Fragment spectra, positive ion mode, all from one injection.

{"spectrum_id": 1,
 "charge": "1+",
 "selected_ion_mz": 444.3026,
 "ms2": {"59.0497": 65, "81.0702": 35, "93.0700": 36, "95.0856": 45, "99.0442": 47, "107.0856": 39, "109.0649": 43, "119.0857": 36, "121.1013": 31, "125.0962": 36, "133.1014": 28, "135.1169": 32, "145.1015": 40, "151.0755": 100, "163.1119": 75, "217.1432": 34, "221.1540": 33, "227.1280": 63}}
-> By mass alone: 145.1015 C11H13+, 135.1169 C10H15+, 119.0857 C9H11+, 107.0856 C8H11+, 99.0442 C5H7O2+, 95.0856 C7H11+, 93.0700 C7H9+, 81.0702 C6H9+, 59.0497 C3H7O+. No confident formula. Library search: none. Retention time: 4.3 min.

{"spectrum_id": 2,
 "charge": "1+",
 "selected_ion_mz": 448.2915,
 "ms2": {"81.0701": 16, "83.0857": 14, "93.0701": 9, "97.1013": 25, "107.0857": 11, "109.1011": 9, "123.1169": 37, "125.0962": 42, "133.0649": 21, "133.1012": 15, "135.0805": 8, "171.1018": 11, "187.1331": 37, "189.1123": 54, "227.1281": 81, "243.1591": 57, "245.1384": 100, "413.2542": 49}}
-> Ion formula probably C22H42NO8+. Retention time: 4.3 min.
Annotated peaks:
m/z 81.0701 C6H9+
m/z 83.0857 C6H11+
m/z 93.0701 C7H9+
m/z 97.1013 C7H13+
m/z 107.0857 C8H11+
m/z 109.1011 C8H13+
m/z 123.1169 C9H15+
m/z 133.0649 C9H9O+
m/z 171.1018 C9H15O3+
m/z 187.1331 C10H19O3+
m/z 189.1123 C9H17O4+
m/z 227.1281 C12H19O4+
m/z 243.1591 C13H23O4+
m/z 245.1384 C12H21O5+
m/z 413.2542 C22H37O7+

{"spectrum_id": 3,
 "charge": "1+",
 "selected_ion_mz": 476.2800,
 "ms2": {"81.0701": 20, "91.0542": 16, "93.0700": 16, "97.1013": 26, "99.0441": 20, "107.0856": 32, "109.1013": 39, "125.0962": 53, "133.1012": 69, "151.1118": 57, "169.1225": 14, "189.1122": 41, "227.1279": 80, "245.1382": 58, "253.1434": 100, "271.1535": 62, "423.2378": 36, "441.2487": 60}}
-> By mass alone: 109.1013 C8H13+, 107.0856 C8H11+, 97.1013 C7H13+, 93.0700 C7H9+, 91.0542 C7H7+, 81.0701 C6H9+. Often a marker: 91.0542 (benzyl or tropylium); isomers are possible. No confident formula. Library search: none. Retention time: 4.3 min.

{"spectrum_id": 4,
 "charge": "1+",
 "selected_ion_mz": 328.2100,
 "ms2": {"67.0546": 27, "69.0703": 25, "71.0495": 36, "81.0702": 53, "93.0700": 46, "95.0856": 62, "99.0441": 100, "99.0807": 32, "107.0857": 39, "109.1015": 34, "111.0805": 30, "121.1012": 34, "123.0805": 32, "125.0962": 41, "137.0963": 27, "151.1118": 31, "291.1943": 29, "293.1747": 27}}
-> Ion formula probably C17H30NO5+. Another ion of the same compound would help confirm this. Retention time: 4.4 min.
Annotated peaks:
m/z 67.0546 C5H7+
m/z 69.0703 C5H9+
m/z 71.0495 C4H7O+
m/z 81.0702 C6H9+
m/z 93.0700 C7H9+
m/z 95.0856 C7H11+
m/z 99.0441 C5H7O2+
m/z 99.0807 C6H11O+
m/z 107.0857 C8H11+
m/z 109.1015 C8H13+
m/z 111.0805 C7H11O+
m/z 137.0963 C9H13O+
m/z 151.1118 C10H15O+
m/z 293.1747 C17H25O4+

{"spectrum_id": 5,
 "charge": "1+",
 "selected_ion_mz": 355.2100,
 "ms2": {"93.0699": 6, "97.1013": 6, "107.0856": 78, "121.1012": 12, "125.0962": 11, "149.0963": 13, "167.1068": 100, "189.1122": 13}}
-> Likely formula C19H30O6 ([M+H]+, ion C19H31O6+). Retention time: 4.3 min.
Annotated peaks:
m/z 93.0699 C7H9+
m/z 97.1013 C7H13+
m/z 107.0856 C8H11+
m/z 149.0963 C10H13O+
m/z 167.1068 C10H15O2+
m/z 189.1122 C9H17O4+

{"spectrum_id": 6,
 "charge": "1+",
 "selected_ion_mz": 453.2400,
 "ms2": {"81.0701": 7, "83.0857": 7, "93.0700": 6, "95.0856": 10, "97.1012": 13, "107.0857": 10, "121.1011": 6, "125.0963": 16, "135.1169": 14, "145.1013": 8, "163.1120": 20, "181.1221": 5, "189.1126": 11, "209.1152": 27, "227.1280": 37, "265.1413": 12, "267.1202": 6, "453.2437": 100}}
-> By mass alone: 163.1120 C11H15O+, 145.1013 C11H13+, 135.1169 C10H15+, 107.0857 C8H11+, 97.1012 C7H13+, 95.0856 C7H11+, 93.0700 C7H9+, 83.0857 C6H11+, 81.0701 C6H9+. No confident formula. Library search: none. Retention time: 4.3 min.

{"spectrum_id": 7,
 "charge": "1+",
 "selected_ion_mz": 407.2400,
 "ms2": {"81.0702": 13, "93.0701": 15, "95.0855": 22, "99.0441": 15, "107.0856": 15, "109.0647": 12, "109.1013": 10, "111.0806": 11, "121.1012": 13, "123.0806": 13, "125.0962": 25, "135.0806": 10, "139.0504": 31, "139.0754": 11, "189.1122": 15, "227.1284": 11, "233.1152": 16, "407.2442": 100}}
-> By mass alone: 139.0504 C6H7N2O2+, 109.1013 C8H13+, 107.0856 C8H11+, 95.0855 C7H11+, 93.0701 C7H9+, 81.0702 C6H9+. No confident formula. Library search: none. Retention time: 4.3 min.

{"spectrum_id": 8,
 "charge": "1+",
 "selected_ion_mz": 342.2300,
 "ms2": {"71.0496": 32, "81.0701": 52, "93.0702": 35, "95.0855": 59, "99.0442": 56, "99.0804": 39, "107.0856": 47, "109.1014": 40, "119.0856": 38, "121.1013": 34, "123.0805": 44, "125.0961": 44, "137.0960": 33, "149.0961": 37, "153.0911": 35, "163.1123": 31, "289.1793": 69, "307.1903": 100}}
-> By mass alone: 163.1123 C11H15O+, 119.0856 C9H11+, 109.1014 C8H13+, 107.0856 C8H11+, 95.0855 C7H11+, 93.0702 C7H9+, 81.0701 C6H9+, 71.0496 C4H7O+. No confident formula. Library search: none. Retention time: 4.3 min.

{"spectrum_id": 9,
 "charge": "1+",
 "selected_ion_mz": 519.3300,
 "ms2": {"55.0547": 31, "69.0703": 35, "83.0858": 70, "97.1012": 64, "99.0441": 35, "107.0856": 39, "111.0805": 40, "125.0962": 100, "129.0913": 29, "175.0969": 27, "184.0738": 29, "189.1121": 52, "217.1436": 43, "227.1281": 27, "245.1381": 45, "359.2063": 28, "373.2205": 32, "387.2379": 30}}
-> By mass alone: 129.0913 C7H13O2+, 107.0856 C8H11+, 97.1012 C7H13+, 83.0858 C6H11+, 69.0703 C5H9+, 55.0547 C4H7+. Candidate ion formulas, none certain: C30H47O7+ (score 0.45, explains 100%). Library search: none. Retention time: 4.3 min.

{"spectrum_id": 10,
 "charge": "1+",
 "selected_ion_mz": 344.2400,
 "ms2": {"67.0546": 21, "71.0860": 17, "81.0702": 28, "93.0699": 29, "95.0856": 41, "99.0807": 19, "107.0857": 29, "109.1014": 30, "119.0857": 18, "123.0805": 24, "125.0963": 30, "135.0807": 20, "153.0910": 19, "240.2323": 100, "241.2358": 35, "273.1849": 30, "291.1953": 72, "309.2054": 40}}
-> By mass alone: 119.0857 C9H11+, 109.1014 C8H13+, 107.0857 C8H11+, 99.0807 C6H11O+, 95.0856 C7H11+, 93.0699 C7H9+, 81.0702 C6H9+, 71.0860 C5H11+, 67.0546 C5H7+. No confident formula. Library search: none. Retention time: 4.3 min.

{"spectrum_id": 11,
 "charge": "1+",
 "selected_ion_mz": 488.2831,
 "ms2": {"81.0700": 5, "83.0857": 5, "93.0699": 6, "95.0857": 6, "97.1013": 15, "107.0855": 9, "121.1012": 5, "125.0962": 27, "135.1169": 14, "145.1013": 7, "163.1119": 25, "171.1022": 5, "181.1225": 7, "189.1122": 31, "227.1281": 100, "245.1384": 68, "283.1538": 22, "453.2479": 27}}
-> Ion formula probably C24H42NO9+. Another ion of the same compound would help confirm this. Retention time: 4.4 min.
Annotated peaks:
m/z 81.0700 C6H9+
m/z 83.0857 C6H11+
m/z 93.0699 C7H9+
m/z 95.0857 C7H11+
m/z 97.1013 C7H13+
m/z 107.0855 C8H11+
m/z 135.1169 C10H15+
m/z 145.1013 C11H13+
m/z 163.1119 C11H15O+
m/z 171.1022 C9H15O3+
m/z 181.1225 C11H17O2+
m/z 189.1122 C9H17O4+
m/z 227.1281 C12H19O4+
m/z 245.1384 C12H21O5+
m/z 283.1538 C15H23O5+
m/z 453.2479 C24H37O8+

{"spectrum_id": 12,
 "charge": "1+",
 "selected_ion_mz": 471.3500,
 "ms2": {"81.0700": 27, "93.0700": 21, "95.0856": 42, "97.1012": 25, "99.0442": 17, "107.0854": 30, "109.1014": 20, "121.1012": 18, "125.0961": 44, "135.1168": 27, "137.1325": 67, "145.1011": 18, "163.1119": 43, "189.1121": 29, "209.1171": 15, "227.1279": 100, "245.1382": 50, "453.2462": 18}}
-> By mass alone: 145.1011 C11H13+, 137.1325 C10H17+, 135.1168 C10H15+, 109.1014 C8H13+, 107.0854 C8H11+, 99.0442 C5H7O2+, 97.1012 C7H13+, 95.0856 C7H11+, 93.0700 C7H9+, 81.0700 C6H9+. No confident formula. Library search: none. Retention time: 4.3 min.

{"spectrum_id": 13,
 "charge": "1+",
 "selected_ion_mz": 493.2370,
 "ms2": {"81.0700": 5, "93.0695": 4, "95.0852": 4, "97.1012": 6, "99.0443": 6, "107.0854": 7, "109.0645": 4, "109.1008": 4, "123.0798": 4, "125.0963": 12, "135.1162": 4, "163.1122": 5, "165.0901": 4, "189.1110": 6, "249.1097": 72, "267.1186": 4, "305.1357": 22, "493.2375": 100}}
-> By mass alone: 163.1122 C11H15O+, 135.1162 C10H15+, 109.1008 C8H13+, 107.0854 C8H11+, 99.0443 C5H7O2+, 97.1012 C7H13+, 95.0852 C7H11+, 93.0695 C7H9+, 81.0700 C6H9+. No confident formula. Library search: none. Retention time: 4.4 min.

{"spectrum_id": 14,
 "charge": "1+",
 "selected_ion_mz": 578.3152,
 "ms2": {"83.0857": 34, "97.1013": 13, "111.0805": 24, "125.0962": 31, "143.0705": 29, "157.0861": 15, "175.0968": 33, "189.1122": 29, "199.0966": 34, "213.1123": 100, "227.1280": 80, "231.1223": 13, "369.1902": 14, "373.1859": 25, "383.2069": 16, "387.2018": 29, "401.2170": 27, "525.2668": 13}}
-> Ion formula probably C27H48NO12+. Retention time: 4.4 min.
Annotated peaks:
m/z 83.0857 C6H11+
m/z 97.1013 C7H13+
m/z 111.0805 C7H11O+
m/z 143.0705 C7H11O3+
m/z 157.0861 C8H13O3+
m/z 175.0968 C8H15O4+
m/z 189.1122 C9H17O4+
m/z 199.0966 C10H15O4+
m/z 213.1123 C11H17O4+
m/z 227.1280 C12H19O4+
m/z 231.1223 C11H19O5+
m/z 369.1902 C19H29O7+
m/z 373.1859 C18H29O8+
m/z 383.2069 C20H31O7+
m/z 387.2018 C19H31O8+
m/z 401.2170 C20H33O8+
m/z 525.2668 C27H41O10+

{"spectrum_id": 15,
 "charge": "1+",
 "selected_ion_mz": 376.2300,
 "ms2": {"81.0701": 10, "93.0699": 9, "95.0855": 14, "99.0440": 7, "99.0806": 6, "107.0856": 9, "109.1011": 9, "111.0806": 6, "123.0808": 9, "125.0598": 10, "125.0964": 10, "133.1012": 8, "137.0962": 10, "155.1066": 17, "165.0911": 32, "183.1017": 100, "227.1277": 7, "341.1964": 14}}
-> Candidate ion formulas, none certain: C16H35NNaO7+ (score 0.79, explains 95%). Top candidate: [M+Na]+ of C16H35NO7. Under C16H35NNaO7+: main product ions: 183.1017 C10H15O3+, 165.0911 C10H13O2+, 155.1066 C9H15O2+, 137.0962 C9H13O+, 125.0598 C7H9O2+, 111.0806 C7H11O+, 109.1011 C8H13+, 107.0856 C8H11+, 99.0806 C6H11O+, 99.0440 C5H7O2+, 95.0855 C7H11+, 93.0699 C7H9+, 81.0701 C6H9+. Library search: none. Retention time: 4.3 min.

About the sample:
Source: Homo sapiens
Instrument: Q Exactive
Study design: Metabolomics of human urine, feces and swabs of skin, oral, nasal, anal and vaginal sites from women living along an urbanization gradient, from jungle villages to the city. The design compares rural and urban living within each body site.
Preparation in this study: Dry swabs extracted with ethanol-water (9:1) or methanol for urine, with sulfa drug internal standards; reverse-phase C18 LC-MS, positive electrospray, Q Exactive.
Sample: clinical group: healthy; material: arm skin; extract: ethanol-water (9:1); method: C18 positive ESI, Q Exactive
Study: Amerindians UrbanizationGradient
